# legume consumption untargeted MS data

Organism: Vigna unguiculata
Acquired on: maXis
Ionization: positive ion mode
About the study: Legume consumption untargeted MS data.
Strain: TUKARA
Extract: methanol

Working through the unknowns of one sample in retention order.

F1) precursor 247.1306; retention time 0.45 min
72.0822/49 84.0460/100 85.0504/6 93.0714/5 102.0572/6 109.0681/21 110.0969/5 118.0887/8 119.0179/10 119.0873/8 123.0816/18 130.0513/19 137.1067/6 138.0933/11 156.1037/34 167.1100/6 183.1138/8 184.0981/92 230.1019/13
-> Tentatively gamma-glutamylvaline, CC(C)C(NC(=O)CCC(N)C(=O)O)C(=O)O (C10H18N2O5, [M+H]+).
Ranked candidates for C10H18N2O5 [M+H]+: gamma-glutamylvaline, CC(C)C(NC(=O)CCC(N)C(=O)O)C(=O)O: 0.54; 2-amino-5-[[(1S)-1-carboxybutyl]amino]-5-oxopentanoic acid, CCCC(NC(=O)CCC(N)C(=O)O)C(=O)O: 0.04; H-glu-val-oh, CC(C)C(NC(=O)C(N)CCC(=O)O)C(=O)O: 0.03; not listed: 0.39
Peak assignments: 72.0822 = C4H10N+; 84.0460 = C4H6NO+; 93.0714 = C7H9+; 102.0572 = C4H8NO2+; 110.0969 = C7H12N+; 118.0887 = C5H12NO2+; 119.0873 = C9H11+; 130.0513 = C5H8NO3+; 138.0933 = C8H12NO+; 156.1037 = C8H14NO2+ loss of C2H5NO3; 183.1138 = C9H15N2O2+ loss of CH2O2 + H2O; 184.0981 = C9H14NO3+ loss of CH5NO2

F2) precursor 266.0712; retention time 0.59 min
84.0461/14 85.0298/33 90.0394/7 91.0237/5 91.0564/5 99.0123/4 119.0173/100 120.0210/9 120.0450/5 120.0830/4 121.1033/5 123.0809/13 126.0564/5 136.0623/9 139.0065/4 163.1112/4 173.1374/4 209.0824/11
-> Candidate ion formulas, none certain: C9H16NO6S+, score 0.59. The first would be C9H15NO6S as [M+H]+. Under C9H16NO6S+: fragments: 139.0065 C3H7O4S+, 136.0623 C4H10NO4+, 126.0564 C6H8NO2+, 121.1033 C9H13+, 120.0830 C8H10N+, 120.0450 C7H6NO+, 119.0173 C4H7O2S+, 91.0564 C7H7+, 91.0237 C3H7OS+, 90.0394 C3H8NS+, 85.0298 C4H5O2+, 84.0461 C4H6NO+.

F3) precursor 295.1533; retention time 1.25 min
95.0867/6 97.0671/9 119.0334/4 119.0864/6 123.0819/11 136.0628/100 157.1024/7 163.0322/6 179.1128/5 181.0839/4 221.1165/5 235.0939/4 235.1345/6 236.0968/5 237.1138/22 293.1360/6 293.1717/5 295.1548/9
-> Candidate ion formulas, none certain: C12H27N2O2S2+, score 0.10.

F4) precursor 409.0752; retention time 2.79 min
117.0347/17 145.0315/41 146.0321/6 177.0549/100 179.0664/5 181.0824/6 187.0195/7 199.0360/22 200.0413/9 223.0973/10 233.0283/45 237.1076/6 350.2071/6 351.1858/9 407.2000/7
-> Likely O-Feruloylgalactaric acid, COc1cc(C=CC(=O)OC(C(=O)O)C(O)C(O)C(O)C(=O)O)ccc1O (C16H18O11, [M+Na]+).
Ranked candidates for C16H18O11 [M+Na]+: O-Feruloylgalactaric acid, COc1cc(C=CC(=O)OC(C(=O)O)C(O)C(O)C(O)C(=O)O)ccc1O: 0.83; not listed: 0.17
Peak assignments: 117.0347 = C8H5O+; 145.0315 = C9H5O2+

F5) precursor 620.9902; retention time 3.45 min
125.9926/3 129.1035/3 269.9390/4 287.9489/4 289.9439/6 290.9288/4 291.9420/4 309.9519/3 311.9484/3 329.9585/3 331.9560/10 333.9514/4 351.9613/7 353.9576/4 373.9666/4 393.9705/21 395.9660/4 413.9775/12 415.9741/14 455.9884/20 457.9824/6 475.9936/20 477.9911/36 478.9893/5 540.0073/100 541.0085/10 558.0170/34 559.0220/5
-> Reads as inorganic or metal-containing ion.

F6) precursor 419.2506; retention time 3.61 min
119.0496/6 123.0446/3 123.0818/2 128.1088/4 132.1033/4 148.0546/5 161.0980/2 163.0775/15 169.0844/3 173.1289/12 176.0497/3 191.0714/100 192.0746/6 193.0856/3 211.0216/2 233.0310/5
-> C18H35N4O7+; most likely C18H34N4O7 as [M+H]+. No structure assigned. This scan alone may not settle the call.
Peak assignments: 119.0496 = C8H7O+; 132.1033 = C6H14NO2+; 163.0775 = C10H11O2+; 173.1289 = C8H17N2O2+; 191.0714 = C11H11O3+

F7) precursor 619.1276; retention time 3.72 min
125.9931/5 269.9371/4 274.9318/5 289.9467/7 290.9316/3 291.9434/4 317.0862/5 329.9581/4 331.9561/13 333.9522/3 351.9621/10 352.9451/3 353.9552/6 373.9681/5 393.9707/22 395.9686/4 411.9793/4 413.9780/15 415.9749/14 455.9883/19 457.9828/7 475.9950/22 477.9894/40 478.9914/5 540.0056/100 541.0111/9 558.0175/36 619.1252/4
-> Reads as inorganic or metal-containing ion.

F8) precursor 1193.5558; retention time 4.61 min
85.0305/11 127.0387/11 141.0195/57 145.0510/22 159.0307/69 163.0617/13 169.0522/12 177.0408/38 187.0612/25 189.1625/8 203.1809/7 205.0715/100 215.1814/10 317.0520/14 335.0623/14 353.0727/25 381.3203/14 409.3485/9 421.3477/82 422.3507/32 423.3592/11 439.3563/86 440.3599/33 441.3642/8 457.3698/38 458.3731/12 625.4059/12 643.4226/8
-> C56H89O27+; most likely C56H88O27 as [M+H]+. No structure assigned.
Peak assignments: 85.0305 = C4H5O2+; 127.0387 = C6H7O3+; 141.0195 = C6H5O4+; 145.0510 = C6H9O4+; 159.0307 = C6H7O5+; 163.0617 = C6H11O5+; 169.0522 = C8H9O4+; 177.0408 = C6H9O6+; 187.0612 = C8H11O5+; 203.1809 = C15H23+; 205.0715 = C8H13O6+; 215.1814 = C16H23+; 317.0520 = C12H13O10+; 381.3203 = C27H41O+; 409.3485 = C29H45O+; 421.3477 = C30H45O+; 457.3698 = C30H49O3+

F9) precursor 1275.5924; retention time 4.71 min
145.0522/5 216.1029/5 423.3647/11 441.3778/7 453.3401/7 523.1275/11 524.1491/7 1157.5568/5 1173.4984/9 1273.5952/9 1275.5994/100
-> C59H96NaO28+; most likely C59H96O28 as [M+Na]+. No structure assigned. This ion alone may not settle the call.
Peak assignments: 145.0522 = C6H9O4+; 1173.4984 = C53H82NaO27+

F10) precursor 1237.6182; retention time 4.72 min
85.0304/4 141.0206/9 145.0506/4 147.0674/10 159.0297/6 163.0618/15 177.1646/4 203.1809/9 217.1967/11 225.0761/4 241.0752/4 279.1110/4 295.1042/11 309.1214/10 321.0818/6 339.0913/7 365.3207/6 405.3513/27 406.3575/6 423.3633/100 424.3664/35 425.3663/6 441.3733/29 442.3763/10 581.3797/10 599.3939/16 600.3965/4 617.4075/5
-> Tentatively CC1OC(OC2C(OC3C(OC4CCC5(C)C(CCC6(C)C5CC=C5C7CC(C)(C)CC(OC8OCC(O)C(O)C8OC8OC(CO)C(O)C(O)C8O)C7(C)CCC56C)C4(C)CO)OC(C(=O)O)C(O)C3O)OC(CO)C(O)C2O)C(O)C(O)C1O or a related isomer (C59H96O27, [M+H]+).
Ranked candidates for C59H96O27 [M+H]+: CC1OC(OC2C(OC3C(C(=O)O)OC(OC4CCC5(C)C(CCC6(C)C5CCC57OCC8(CCC(C)(C)CC85)C(O)CC67C)C4(C)C)C(OC4OC(CO)C(OC5OC(CO)C(O)C5O)C(O)C4O)C3O)OC(CO)C(O)C2O)C(O)C(O)C1O: 0.07; CC1OC(OC2C(OC3C(O)C(C(=O)O)OC(OC4CCC5(C)C(CCC6(C)C5CCC57OCC8(CCC(C)(C)CC85)C(O)CC67C)C4(C)C)C3OC3OC(CO)C(OC4OCC(O)C(O)C4O)C(O)C3O)OC(CO)C(O)C2O)C(O)C(O)C1O: 0.06; CC1OC(OC2C(OC3C(OC4CCC5(C)C(CCC6(C)C5CC=C5C7CC(C)(C)CC(OC8OCC(O)C(O)C8OC8OC(CO)C(O)C(O)C8O)C7(C)CCC56C)C4(C)CO)OC(C(=O)O)C(O)C3O)OC(CO)C(O)C2O)C(O)C(O)C1O: 0.04; not listed: 0.83
Peak assignments: 141.0206 = C6H5O4+; 145.0506 = C6H9O4+; 147.0674 = C6H11O4+; 159.0297 = C6H7O5+; 163.0618 = C6H11O5+; 177.1646 = C13H21+; 203.1809 = C15H23+; 217.1967 = C16H25+; 225.0761 = C11H13O5+; 241.0752 = C11H13O6+; 279.1110 = C11H19O8+; 295.1042 = C11H19O9+; 309.1214 = C12H21O9+; 339.0913 = C19H15O6+; 365.3207 = C27H41+; 405.3513 = C30H45+; 423.3633 = C30H47O+; 441.3733 = C30H49O2+

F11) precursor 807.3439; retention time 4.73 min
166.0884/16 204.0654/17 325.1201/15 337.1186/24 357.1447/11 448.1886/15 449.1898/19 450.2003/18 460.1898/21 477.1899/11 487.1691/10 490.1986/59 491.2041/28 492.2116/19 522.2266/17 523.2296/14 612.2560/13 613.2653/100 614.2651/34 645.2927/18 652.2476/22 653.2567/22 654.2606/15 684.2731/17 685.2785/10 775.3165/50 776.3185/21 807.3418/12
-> Tentatively C=CC1=C(C)C(Cc2[nH]c(C3c4[nH]c(Cc5[nH]c(C=O)c(C)c5CCOC5OC(CO)C(O)C(O)C5O)c(C)c4C(=O)C3C(=O)OC)c(CCC(=O)O)c2C)NC1=O or a related isomer (C41H50N4O13, [M+H]+). Likely class: Tetrapyrroles and derivatives.
Ranked candidates for C41H50N4O13 [M+H]+: C=CC1=C(C)C(Cc2[nH]c(C3c4[nH]c(Cc5[nH]c(C=O)c(C)c5CCOC5OC(CO)C(O)C(O)C5O)c(C)c4C(=O)C3C(=O)OC)c(CCC(=O)O)c2C)NC1=O: 0.61; not listed: 0.39
Peak assignments: 166.0884 = C9H12NO2+; 652.2476 = C34H38NO12+; 653.2567 = C32H37N4O11+; 654.2606 = C34H40NO12+; 684.2731 = C35H42NO13+

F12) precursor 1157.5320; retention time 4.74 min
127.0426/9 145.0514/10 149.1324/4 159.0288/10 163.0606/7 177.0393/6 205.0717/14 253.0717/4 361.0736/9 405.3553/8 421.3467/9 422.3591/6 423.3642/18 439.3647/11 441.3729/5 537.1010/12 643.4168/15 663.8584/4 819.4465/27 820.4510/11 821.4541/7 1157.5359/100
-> C54H86NaO25+; most likely C54H86O25 as [M+Na]+. No structure assigned. Likely class: Prenol lipids. This ion alone may not settle the call.
Peak assignments: 145.0514 = C6H9O4+; 163.0606 = C6H11O5+; 1157.5359 = C54H86NaO25+ precursor

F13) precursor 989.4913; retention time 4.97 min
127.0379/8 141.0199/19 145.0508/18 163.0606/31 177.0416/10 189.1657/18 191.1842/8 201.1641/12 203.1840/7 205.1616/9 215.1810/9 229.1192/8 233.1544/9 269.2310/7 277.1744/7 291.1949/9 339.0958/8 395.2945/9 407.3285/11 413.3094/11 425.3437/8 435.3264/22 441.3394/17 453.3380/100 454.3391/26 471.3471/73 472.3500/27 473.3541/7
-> Tentatively CC1(C)CCC2(C(=O)OC3OC(CO)C(O)C(O)C3O)CCC3(C)C(=CCC4C5(C)CC(O)C(OC6OC(C(=O)O)C(O)C(O)C6OC6OC(CO)C(O)C(O)C6O)C(C)(CO)C5CCC43C)C2C1 or a related isomer (C48H76O21, [M+H]+).
Peak assignments: 141.0199 = C6H5O4+; 145.0508 = C6H9O4+; 163.0606 = C6H11O5+; 177.0416 = C6H9O6+; 189.1657 = C14H21+; 201.1641 = C15H21+; 203.1840 = C15H23+; 205.1616 = C14H21O+; 215.1810 = C16H23+; 233.1544 = C15H21O2+; 269.2310 = C20H29+; 339.0958 = C12H19O11+; 395.2945 = C27H39O2+; 413.3094 = C27H41O3+; 425.3437 = C29H45O2+; 435.3264 = C30H43O2+; 441.3394 = C29H45O3+; 453.3380 = C30H45O3+; 471.3471 = C30H47O4+

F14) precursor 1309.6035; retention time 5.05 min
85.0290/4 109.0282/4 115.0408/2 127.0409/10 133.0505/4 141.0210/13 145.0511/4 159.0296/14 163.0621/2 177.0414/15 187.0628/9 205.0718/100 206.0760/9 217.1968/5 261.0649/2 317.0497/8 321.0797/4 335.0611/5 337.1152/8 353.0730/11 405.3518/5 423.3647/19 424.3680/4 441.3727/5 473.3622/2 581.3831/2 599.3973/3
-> Ion formula probably C61H97O30+.
Peak assignments: 127.0409 = C6H7O3+; 141.0210 = C6H5O4+; 145.0511 = C6H9O4+; 159.0296 = C6H7O5+; 177.0414 = C6H9O6+; 187.0628 = C8H11O5+; 205.0718 = C8H13O6+; 217.1968 = C16H25+; 337.1152 = C13H21O10+; 405.3518 = C30H45+; 423.3647 = C30H47O+; 441.3727 = C30H49O2+

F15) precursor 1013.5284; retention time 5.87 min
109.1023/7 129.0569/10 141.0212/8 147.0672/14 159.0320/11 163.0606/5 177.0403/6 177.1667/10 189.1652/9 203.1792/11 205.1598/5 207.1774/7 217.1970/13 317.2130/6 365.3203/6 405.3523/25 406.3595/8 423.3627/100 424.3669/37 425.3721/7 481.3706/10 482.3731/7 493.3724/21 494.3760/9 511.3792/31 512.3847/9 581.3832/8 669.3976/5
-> C51H81O20+; most likely C51H80O20 as [M+H]+. No structure assigned.
Ranked candidates for C51H80O20 [M+H]+: CC1OC(OC2C(OC3C(OC4CCC5(C)C(CCC6(C)C5CC=C5C7CC(C)(C)CC(OC=CC(=O)O)C7(C)CCC56C)C4(C)CO)OC(C(=O)O)C(O)C3O)OC(CO)C(O)C2O)C(O)C(O)C1O: 0.45; not listed: 0.55
Peak assignments: 109.1023 = C8H13+; 129.0569 = C6H9O3+; 141.0212 = C6H5O4+; 147.0672 = C6H11O4+; 159.0320 = C6H7O5+; 163.0606 = C6H11O5+; 177.0403 = C6H9O6+; 177.1667 = C13H21+; 189.1652 = C14H21+; 205.1598 = C14H21O+; 207.1774 = C14H23O+; 217.1970 = C16H25+; 317.2130 = C20H29O3+; 365.3203 = C27H41+; 405.3523 = C30H45+; 423.3627 = C30H47O+; 481.3706 = C32H49O3+; 493.3724 = C33H49O3+; 511.3792 = C33H51O4+; 581.3832 = C36H53O6+; 669.3976 = C35H57O12+
